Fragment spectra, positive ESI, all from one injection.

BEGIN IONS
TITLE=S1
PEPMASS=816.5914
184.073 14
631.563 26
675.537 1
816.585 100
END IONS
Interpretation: A weak lead: PC O-40:8, C48H82NO7P, [M+H]+. This scan alone may not settle the call. (p = 0.68). tR 6.6 min.
Assigned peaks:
184.073 C5H15NO4P+
631.563 C41H75O4+
816.585 C48H83NO7P+ (precursor)

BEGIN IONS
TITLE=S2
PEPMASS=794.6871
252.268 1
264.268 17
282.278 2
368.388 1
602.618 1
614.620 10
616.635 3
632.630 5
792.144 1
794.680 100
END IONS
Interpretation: Probably HexCer 42:1;O2, C48H93NO8, as [M+H-H2O]+. (p = 0.80). tR 8.2 min.
Assigned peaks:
252.268 C17H34N+
264.268 C18H34N+
282.278 C18H36NO+
368.388 C24H50NO+
614.620 C42H80NO+
616.635 C42H82NO+
632.630 C42H82NO2+
794.680 C48H92NO7+ (precursor)

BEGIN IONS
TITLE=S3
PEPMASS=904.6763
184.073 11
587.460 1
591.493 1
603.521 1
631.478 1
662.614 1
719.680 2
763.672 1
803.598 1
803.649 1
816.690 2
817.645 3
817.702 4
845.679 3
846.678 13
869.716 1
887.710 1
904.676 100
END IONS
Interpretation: Tentative composition C53H95NO8P+. tR 8.4 min.

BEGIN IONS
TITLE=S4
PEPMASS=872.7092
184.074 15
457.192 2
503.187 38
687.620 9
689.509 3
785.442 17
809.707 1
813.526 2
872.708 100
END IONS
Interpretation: Tentative composition C50H99NO8P+. tR 5.1 min.

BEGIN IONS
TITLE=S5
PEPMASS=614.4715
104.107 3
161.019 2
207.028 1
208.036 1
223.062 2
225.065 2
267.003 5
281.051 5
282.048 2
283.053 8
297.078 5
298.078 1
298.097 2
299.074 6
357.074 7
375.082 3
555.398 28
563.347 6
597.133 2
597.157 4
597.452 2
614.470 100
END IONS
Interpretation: Losses from the precursor: C3H9N to 555.398. Small ions: 104.107 C5H14NO+. Formula: undetermined. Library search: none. tR 5.3 min.

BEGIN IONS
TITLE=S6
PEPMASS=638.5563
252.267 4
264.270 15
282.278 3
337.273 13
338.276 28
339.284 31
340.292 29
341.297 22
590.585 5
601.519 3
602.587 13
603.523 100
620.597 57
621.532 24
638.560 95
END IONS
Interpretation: Losses from the precursor: NH3 to 621.532, H2O + NH3 to 603.523. Formula: undetermined. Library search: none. tR 7.6 min.

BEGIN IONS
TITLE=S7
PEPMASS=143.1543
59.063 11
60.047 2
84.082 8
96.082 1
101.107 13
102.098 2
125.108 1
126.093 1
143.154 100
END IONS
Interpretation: Likely formula C8H18N2 ([M+H]+, ion C8H19N2+). Likely class: Organonitrogen compounds. (p = 0.86). tR 5.6 min.
Assigned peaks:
84.082 C5H10N+
101.107 C5H13N2+
143.154 C8H19N2+ (precursor)
Chance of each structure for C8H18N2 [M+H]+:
N,N'-di(propan-2-yl)ethene-1,2-diamine, CC(C)NC=CNC(C)C (6%)
N,N'-di(propan-2-yl)ethanimidamide, CC(=NC(C)C)NC(C)C (6%)
not listed (88%)

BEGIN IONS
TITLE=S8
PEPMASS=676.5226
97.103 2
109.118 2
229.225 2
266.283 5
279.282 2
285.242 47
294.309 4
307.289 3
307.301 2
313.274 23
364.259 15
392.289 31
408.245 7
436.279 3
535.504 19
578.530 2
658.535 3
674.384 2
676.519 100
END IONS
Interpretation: Losses from the precursor: C2H8NO4P to 535.504. Ranked ion formulas (unconfirmed): C39H70N3O6+, score 0.48. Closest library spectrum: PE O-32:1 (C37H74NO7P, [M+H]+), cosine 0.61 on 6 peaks; too weak to name it. tR 7.1 min.

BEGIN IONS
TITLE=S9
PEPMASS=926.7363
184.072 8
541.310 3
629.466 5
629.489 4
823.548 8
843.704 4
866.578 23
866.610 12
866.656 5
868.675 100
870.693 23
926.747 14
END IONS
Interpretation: Tentative composition C55H101NNaO8+. Another ion of the same compound would help confirm this. (p = 0.83). tR 8.5 min.
Assigned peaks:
184.072 C10H11NNaO+
868.675 C52H93NaO8+•
926.747 C55H101NNaO8+ (precursor)

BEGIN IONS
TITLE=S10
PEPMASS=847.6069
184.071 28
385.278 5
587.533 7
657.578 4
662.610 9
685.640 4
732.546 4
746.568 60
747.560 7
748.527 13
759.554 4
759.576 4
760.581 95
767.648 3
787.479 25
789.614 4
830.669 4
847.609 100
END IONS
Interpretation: Tentative composition C48H88KO9+. Another ion of the same compound would help confirm this. tR 6.5 min.

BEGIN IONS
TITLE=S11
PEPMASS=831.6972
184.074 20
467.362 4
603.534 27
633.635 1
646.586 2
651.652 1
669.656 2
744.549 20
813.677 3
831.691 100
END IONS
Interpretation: Tentative composition C47H96N2O7P+. tR 6.9 min.

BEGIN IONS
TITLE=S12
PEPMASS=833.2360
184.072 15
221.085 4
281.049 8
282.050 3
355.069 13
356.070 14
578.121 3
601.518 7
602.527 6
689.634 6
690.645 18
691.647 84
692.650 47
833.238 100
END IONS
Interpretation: Reads as siloxane background ion. This scan alone may not settle the call. (p = 0.93). tR 8.9 min.

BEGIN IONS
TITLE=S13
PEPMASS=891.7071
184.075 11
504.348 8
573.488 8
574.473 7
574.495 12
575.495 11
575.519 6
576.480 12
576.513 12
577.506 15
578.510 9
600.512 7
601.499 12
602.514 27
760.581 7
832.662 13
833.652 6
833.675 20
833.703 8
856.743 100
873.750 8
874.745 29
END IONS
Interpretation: Tentative composition C55H96NaO7+. Another ion of the same compound would help confirm this. tR 8.9 min.

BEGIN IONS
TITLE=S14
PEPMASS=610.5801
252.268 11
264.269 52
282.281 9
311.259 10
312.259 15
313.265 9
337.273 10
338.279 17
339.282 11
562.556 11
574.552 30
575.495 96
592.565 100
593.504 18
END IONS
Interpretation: Likely formula C38H75NO4 ([M+H]+, ion C38H76NO4+). This scan alone may not settle the call. (p = 0.72). tR 7.2 min.
Assigned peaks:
252.268 C17H34N+
264.269 C18H34N+
282.281 C18H36NO+
311.259 C19H35O3+
562.556 C37H72NO2+
574.552 C38H72NO2+
592.565 C38H74NO3+

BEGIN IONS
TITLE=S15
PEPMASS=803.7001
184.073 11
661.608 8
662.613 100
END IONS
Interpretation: Probably SM 41:0;O2, C46H95N2O6P, as [M+H]+. This scan alone may not settle the call. (p = 0.81). tR 8.4 min.
Assigned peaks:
184.073 C5H15NO4P+

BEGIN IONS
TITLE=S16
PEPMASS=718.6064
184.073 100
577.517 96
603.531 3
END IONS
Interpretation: Ranked ion formulas (unconfirmed): C41H85NO6P+, score 0.23. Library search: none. tR 6.6 min.

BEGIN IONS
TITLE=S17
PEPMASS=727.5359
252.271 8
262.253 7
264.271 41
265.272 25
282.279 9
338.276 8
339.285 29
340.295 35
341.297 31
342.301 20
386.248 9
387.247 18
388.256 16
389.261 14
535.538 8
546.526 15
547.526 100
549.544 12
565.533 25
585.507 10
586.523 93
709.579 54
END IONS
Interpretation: Tentative composition C40H76N2O7P+. tR 6.4 min.
Assigned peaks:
262.253 C18H32N+
282.279 C18H36NO+
342.301 C20H40NO3+
386.248 C27H32NO+
546.526 C36H68NO2+
565.533 C35H69N2O3+

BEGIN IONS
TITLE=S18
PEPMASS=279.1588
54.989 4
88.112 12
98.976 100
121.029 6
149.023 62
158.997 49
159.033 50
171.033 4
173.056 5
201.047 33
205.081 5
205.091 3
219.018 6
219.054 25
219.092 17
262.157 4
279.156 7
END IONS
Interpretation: Reads as calcium adduct ion (CaC10H27N2O4+). (p = 0.73). tR 5.6 min.

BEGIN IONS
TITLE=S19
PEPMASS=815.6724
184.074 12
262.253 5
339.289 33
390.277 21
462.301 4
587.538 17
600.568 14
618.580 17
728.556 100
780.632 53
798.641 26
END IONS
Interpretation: The ion is C46H91N2O9+. (p = 0.93). tR 7.3 min.
Assigned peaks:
184.074 C9H12O4+•
262.253 C18H32N+
339.289 C21H39O3+
390.277 C27H36NO+
587.538 C34H71N2O5+
618.580 C40H76NO3+
780.632 C46H86NO8+
798.641 C46H88NO9+

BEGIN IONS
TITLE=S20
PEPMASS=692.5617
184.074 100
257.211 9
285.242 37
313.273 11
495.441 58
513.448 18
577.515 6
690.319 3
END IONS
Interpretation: Ranked ion formulas (unconfirmed): C45H74NO4+, score 0.28; C38H79NO7P+, score 0.24. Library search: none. tR 5.8 min.

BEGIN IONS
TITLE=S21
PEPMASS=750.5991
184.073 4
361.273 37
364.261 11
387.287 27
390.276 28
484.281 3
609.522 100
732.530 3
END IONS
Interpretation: Ranked ion formulas (unconfirmed): C41H85NO8P+, score 0.75; C48H80NO5+, score 0.17. Top candidate: [M+H]+ of C41H84NO8P. Assuming C41H85NO8P+: fragment formulas: 609.522 C34H74O6P+, 387.287 C25H39O3+, 361.273 C23H37O3+. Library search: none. tR 6.7 min.

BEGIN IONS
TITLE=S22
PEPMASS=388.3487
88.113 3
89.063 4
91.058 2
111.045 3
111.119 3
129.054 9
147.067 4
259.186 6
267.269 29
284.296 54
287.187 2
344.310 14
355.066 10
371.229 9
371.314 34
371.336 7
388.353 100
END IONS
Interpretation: Small ions: 111.045 C6H7O2+, 88.113 C5H14N+. Formula: undetermined. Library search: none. tR 5.4 min.

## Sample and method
Species: Mus musculus
Health: diabetic
Genotype: db/db
Enos background: +/+
Material: sciatic nerve
Data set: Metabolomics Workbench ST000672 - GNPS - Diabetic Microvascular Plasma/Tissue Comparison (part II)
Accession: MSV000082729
